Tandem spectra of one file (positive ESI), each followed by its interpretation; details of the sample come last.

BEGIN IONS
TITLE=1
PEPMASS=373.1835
107.084 2
109.098 2
135.116 11
153.127 14
189.052 2 C9H10NaO3+ loss of C8H16N4O
203.058 3
283.149 4
355.138 3
355.169 2
357.150 2
371.152 3
373.182 100 C17H26N4NaO4+ (precursor)
END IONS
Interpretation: Ion formula probably C17H26N4NaO4+. Another ion of the same compound would help confirm this. Observed at 53 s.

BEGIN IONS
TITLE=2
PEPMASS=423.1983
155.106 4
165.073 3
216.089 3
223.093 100 C10H16NaO4+
224.098 10
225.110 23 C10H18NaO4+ loss of C10H14O4
226.114 4
227.121 8
234.096 4
241.105 4 C10H18NaO5+ loss of C10H14O3
244.117 3
421.168 8
END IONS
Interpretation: Ion formula probably C20H32NaO8+. Observed at 64 s.

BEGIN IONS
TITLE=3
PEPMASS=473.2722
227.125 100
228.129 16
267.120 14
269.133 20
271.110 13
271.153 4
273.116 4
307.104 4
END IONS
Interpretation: Formula: undetermined. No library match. Observed at 84 s.

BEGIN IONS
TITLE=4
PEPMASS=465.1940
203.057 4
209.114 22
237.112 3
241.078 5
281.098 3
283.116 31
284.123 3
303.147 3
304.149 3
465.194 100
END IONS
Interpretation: Formula: undetermined. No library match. Observed at 113 s.

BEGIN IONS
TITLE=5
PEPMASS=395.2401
184.073 14 C9H12O4+•
209.115 100 C10H18NaO3+ loss of C10H18O3
210.118 6
211.129 15 C10H20NaO3+ loss of C10H16O3
END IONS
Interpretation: Ion formula probably C20H36NaO6+. Observed at 117 s.

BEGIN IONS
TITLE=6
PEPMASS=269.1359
104.107 18
105.072 4
109.103 5
123.117 4
137.063 4
209.115 100 C10H18NaO3+ loss of C2H4O2
210.117 11
269.133 9 C12H22NaO5+ (precursor)
END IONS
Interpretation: Ion formula probably C12H22NaO5+. Observed at 179 s.

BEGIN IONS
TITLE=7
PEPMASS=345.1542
81.069 5 C6H9+
85.065 8 C5H9O+
107.085 8 C8H11+
109.064 20 C7H9O+
118.085 7
121.102 3
123.044 9 C7H7O2+
123.079 4
127.076 100 C7H11O2+
128.079 4
129.017 3
135.115 6
136.117 4
137.059 4 C8H9O2+
145.086 4
147.031 3
149.061 10
149.097 6
153.124 4
155.069 47 C8H11O3+ loss of C8H14O5
156.073 9
157.014 3
163.075 3
173.080 26 C8H13O4+ loss of C8H12O4
215.103 6
END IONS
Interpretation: Ion formula probably C16H25O8+. Observed at 199 s.

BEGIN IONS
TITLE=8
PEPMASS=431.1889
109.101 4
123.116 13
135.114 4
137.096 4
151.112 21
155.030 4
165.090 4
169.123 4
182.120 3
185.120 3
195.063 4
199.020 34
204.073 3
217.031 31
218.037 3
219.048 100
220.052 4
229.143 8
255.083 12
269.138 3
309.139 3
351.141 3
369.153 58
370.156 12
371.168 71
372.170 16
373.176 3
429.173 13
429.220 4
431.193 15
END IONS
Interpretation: Precursor loses C2H4O2 to 371.168. Tentative formulas, best first: C18H32NaO10+ (score 0.22, explains 85%). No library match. Observed at 206 s.

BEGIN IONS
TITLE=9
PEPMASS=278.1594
81.069 4 C6H9+ loss of C6H15NO6
93.071 10
95.057 4
95.085 37 C7H11+ loss of C5H13NO6
105.044 4
105.071 10
106.064 4
107.086 4 C8H11+ loss of C4H13NO6
109.065 13 C7H9O+ loss of C5H15NO5
109.101 30 C8H13+ loss of C4H11NO6
111.079 6
117.062 4
119.085 45 C9H11+ loss of C3H13NO6
120.088 5
121.066 3
121.097 5
122.102 6
123.080 78
123.116 4
124.082 8
125.098 5
137.096 91 C9H13O+ loss of C3H11NO5
138.100 11
139.075 16 C8H11O2+ loss of C4H13NO4
141.054 6 C7H9O3+ loss of C5H15NO3
141.091 7 C8H13O2+ loss of C4H11NO4
145.063 5
145.098 4
147.079 13
148.083 4
155.105 12
164.105 4
165.091 50 C10H13O2+ loss of C2H11NO4
166.094 7
183.102 100 C10H15O3+ loss of C2H9NO3
184.103 12
END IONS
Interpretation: Ion formula probably C12H24NO6+. Observed at 211 s.

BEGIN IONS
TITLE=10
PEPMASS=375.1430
105.071 9
107.049 59 C7H7O+
121.030 4
131.048 5 C9H7O+
133.065 100 C9H9O+
134.066 5
135.120 6
141.055 9 C7H9O3+
145.065 8 C10H9O+
147.078 5
149.023 7 C8H5O3+
149.057 5
153.055 36 C8H9O3+
159.045 4 C10H7O2+
159.079 9 C11H11O+
162.112 39
167.034 35 C8H7O4+
168.037 6
169.046 5
173.059 14 C11H9O2+
177.055 11 C10H9O3+ loss of C10H14O4
177.090 4 C11H13O2+ loss of C9H10O5
181.050 9 C9H9O4+ loss of C11H14O3
187.073 5
191.037 5
191.068 11
193.045 6
195.062 5
197.045 14 C9H9O5+ loss of C11H14O2
199.067 7
209.081 4 C11H13O4+ loss of C9H10O3
217.088 11
223.060 13 C11H11O5+ loss of C9H12O2
237.074 5 C12H13O5+ loss of C8H10O2
311.130 4
373.178 4
END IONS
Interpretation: Ion formula probably C20H23O7+. Observed at 212 s.

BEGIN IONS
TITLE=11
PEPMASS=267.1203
91.054 11 C7H7+ loss of C5H13NaO5
95.055 15
105.069 12 C8H9+ loss of C4H11NaO5
109.067 15
118.084 10
123.083 11
131.084 14
133.098 13
135.081 10 C9H11O+ loss of C3H9NaO4
145.102 14 C11H13+ loss of CH7NaO5
147.080 16 C10H11O+ loss of C2H9NaO4
147.111 11
149.098 14
151.103 12
159.114 11
161.101 12
163.112 11 C11H15O+ loss of CH5NaO4
207.098 100 C10H16NaO3+ loss of C2H4O2
208.099 11
209.115 18 C10H18NaO3+ loss of C2H2O2
265.137 16
END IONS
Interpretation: Ion formula probably C12H20NaO5+. Observed at 215 s.

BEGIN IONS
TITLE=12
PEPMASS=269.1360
81.070 4 C6H9+ loss of C6H13NaO5
93.069 4 C7H9+ loss of C5H13NaO5
95.082 2
98.977 5
105.070 2
107.085 6 C8H11+ loss of C4H11NaO5
109.098 3
116.987 4
117.070 3
119.085 5 C9H11+ loss of C3H11NaO5
121.063 3
121.102 3
123.080 8
131.087 5
133.102 4
135.081 3 C9H11O+ loss of C3H11NaO4
137.096 2
144.093 3
145.104 2
147.089 2
147.116 4 C11H15+ loss of CH7NaO5
149.094 3
151.075 3
161.134 3
163.113 3
177.053 3
207.095 2
209.082 20
209.115 81 C10H18NaO3+ loss of C2H4O2
210.117 7
226.143 2
227.095 3
245.106 3
251.124 4 C12H20NaO4+ loss of H2O
267.120 3
269.136 100 C12H22NaO5+ (precursor)
END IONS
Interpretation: Ion formula probably C12H22NaO5+. Observed at 218 s.

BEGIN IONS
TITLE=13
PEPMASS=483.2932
83.010 2
107.085 1
135.116 5
153.090 1
153.127 4
193.084 29 C9H14NaO3+
193.120 100 C10H18NaO2+
194.089 3
194.123 15
208.121 1
211.131 2
239.128 2
251.128 2
253.105 37 C11H18NaO5+
253.141 97 C12H22NaO4+
254.107 6
254.145 13
255.147 1
261.112 1
269.104 3
287.116 9
288.120 2
305.123 1
347.134 1
481.263 4
END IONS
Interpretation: Ion formula probably C24H44NaO8+. Observed at 221 s.

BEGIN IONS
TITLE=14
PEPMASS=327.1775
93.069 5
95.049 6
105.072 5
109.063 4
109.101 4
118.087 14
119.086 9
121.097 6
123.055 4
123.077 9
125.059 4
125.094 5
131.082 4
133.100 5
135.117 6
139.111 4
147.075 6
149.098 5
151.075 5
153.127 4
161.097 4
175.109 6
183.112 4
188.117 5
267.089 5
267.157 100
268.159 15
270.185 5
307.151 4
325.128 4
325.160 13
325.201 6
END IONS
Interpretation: Small ions: 119.086 C9H11+. Formula: undetermined. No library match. Observed at 230 s.

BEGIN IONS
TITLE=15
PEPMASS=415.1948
95.084 3
107.086 4 C8H11+
119.079 3
121.103 3
125.095 3
135.120 4
137.094 3
147.075 3
149.096 7
151.109 4
153.128 3
155.071 3
191.106 3
353.158 8 C17H22N4NaO3+ loss of C2H6O2
354.153 3
355.172 100 C17H24N4NaO3+ loss of C2H4O2
356.176 18
357.184 11
412.245 4
413.177 9
413.216 13
415.195 25 C19H28N4NaO5+ (precursor)
END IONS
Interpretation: C19H28N4NaO5+; most likely C19H28N4O5 as [M+Na]+. No structure assigned. Another ion of the same compound would help confirm this. Observed at 230 s.

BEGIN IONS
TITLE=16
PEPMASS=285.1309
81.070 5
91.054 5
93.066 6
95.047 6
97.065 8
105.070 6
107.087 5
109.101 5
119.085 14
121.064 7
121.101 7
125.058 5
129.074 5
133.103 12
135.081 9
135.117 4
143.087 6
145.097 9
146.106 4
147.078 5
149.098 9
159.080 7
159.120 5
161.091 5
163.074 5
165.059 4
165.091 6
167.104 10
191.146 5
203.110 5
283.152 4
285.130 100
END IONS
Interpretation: Ion formula C12H22NaO6+; adduct and structure open. Another ion of the same compound would help confirm this. Observed at 236 s.

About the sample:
Source given for the study: food metagenome
Acquired on: maXis
Sample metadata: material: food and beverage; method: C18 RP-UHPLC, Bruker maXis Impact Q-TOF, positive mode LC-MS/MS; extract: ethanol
Dataset: Global Foodomics dataset 3500
